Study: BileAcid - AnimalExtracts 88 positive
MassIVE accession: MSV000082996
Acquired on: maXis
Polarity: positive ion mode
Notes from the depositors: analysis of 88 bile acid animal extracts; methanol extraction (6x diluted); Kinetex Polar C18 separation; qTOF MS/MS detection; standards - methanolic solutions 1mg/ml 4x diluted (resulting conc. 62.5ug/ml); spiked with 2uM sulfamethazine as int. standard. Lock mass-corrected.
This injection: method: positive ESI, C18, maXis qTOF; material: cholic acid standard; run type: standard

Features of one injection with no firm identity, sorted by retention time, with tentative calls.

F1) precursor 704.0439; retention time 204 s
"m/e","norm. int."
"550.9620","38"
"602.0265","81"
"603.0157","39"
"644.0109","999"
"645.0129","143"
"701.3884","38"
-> No confident match or formula.

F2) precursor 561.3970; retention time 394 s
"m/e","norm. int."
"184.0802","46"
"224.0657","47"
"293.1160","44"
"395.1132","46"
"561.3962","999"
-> Ion formula probably C28H58NaO9+. This ion alone may not settle the call.

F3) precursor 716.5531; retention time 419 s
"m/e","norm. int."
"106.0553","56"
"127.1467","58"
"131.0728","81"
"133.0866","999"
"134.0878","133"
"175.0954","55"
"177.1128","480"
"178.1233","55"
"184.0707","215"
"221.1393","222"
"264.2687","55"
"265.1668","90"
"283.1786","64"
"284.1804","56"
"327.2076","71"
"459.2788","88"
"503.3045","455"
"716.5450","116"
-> Ion formula probably C36H78NO12+.
Candidates for C36H74O12 [M+NH4]+, with the chance of each: CCCCCCCCCCCCCCOCCOCCOCCOCCOCCOCCOCCOCCOCCOCCOCCO, p=0.23 | other, p=0.77
Annotated peaks: 133.0866 C6H13O3+ | 177.1128 C8H17O4+ | 178.1233 C11H16NO+ | 221.1393 C10H21O5+ | 264.2687 C18H34N+ | 459.2788 C20H43O11+ | 503.3045 C22H47O12+ | 716.5450 C36H78NO12+ (precursor)

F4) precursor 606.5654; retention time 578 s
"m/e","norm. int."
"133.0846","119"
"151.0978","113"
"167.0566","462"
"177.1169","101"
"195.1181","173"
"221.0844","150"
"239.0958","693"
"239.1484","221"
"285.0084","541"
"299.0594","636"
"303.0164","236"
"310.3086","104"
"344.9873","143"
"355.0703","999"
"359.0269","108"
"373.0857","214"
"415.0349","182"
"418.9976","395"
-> Reads as siloxane background ion.

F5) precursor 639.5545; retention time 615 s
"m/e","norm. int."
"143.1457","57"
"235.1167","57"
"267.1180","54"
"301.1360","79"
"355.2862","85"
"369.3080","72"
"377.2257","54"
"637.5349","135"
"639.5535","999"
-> Ion formula probably C39H75O6+.

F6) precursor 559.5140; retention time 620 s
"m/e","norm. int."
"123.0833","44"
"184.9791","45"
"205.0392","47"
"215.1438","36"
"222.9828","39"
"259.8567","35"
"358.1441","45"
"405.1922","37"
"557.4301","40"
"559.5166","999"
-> Ion formula probably C34H68N2NaO2+. This ion alone may not settle the call.

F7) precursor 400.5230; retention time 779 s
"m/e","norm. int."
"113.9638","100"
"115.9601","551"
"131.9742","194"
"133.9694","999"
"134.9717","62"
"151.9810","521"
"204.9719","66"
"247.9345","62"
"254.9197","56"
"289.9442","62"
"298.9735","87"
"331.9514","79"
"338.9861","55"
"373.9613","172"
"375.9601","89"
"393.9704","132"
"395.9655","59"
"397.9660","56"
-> Reads as inorganic or metal-containing ion.

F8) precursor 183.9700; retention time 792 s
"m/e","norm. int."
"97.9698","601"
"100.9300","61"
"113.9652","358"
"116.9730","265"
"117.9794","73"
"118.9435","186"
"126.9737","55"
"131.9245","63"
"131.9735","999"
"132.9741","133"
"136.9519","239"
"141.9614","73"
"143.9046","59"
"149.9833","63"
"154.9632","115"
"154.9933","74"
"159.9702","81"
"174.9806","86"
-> Reads as inorganic or metal-containing ion.
